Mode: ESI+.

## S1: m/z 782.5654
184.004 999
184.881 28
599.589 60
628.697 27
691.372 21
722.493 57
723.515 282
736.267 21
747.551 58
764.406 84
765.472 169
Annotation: Ion formula probably C44H81NO8P+. RT 745 s.

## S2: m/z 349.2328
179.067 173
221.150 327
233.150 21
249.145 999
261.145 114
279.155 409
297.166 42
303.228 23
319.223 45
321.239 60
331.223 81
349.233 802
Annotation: Candidate ion formulas, none certain: C19H34NaO4+ (score 0.27, explains 95%). RT 746 s.

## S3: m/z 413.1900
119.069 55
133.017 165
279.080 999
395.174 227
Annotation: Ion formula probably C22H30NaO6+. This scan alone may not settle the call. Some main peaks are unassigned, so the spectrum may be mixed. RT 753 s.

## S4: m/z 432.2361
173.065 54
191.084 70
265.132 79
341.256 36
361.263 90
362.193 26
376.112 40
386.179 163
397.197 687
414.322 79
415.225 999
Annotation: The ion is C24H34NO6+. This scan alone may not settle the call. Some main peaks are unassigned, so the spectrum may be mixed. RT 753 s.

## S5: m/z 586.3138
135.027 67 C4H7O5+
173.087 42
419.250 404
457.263 35
475.261 333 C34H35O2+
551.309 43
569.285 999 C36H41O6+ loss of NH3
569.972 49
Annotation: [M+NH4]+ of C36H40O6; best candidate, uncertain: CC(C)(c1ccc(O)cc1)c1ccc(OCC(O)COc2ccc(C(C)(C)c3ccc(OCC4CO4)cc3)cc2)cc1. Class: Benzene and substituted derivatives. This scan alone may not settle the call. (p = 0.52). RT 758 s.
Ranked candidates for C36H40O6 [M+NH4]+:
CC(C)(c1ccc(O)cc1)c1ccc(OCC(O)COc2ccc(C(C)(C)c3ccc(OCC4CO4)cc3)cc2)cc1, p=0.52
CC1(C)c2ccc(cc2)OCC(O)COc2ccc(cc2)C(C)(C)c2ccc(cc2)OCC(O)COc2ccc1cc2, p=0.11
other, p=0.37

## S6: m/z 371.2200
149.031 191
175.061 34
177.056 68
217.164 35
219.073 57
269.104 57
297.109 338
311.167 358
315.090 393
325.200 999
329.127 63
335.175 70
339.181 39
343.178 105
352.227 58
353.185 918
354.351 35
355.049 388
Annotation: Ion formula probably C23H31O4+. This scan alone may not settle the call. Some main peaks are unassigned, so the spectrum may be mixed. RT 760 s.

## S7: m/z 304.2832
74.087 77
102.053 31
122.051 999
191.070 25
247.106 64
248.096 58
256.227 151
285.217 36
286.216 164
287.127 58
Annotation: Ion formula probably C17H38NO3+. This scan alone may not settle the call. Some main peaks are unassigned, so the spectrum may be mixed. RT 764 s.

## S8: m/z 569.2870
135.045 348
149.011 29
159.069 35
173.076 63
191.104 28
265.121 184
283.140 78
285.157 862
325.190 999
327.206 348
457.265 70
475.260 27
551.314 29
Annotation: Ion formula probably C36H41O6+. This scan alone may not settle the call. Some main peaks are unassigned, so the spectrum may be mixed. RT 765 s.

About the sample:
Organism or sample type: Homo sapiens
MS platform: LTQ Orbitrap Velos
Preparation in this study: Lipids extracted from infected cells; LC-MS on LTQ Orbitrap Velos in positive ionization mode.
Sample metadata: material: cells; time: 0 h post-infection; method: lipidomics, positive ionization, LTQ Orbitrap Velos; dose: MOI 5; strain: 2B4; treatment: icSARS-CoV infection
Dataset: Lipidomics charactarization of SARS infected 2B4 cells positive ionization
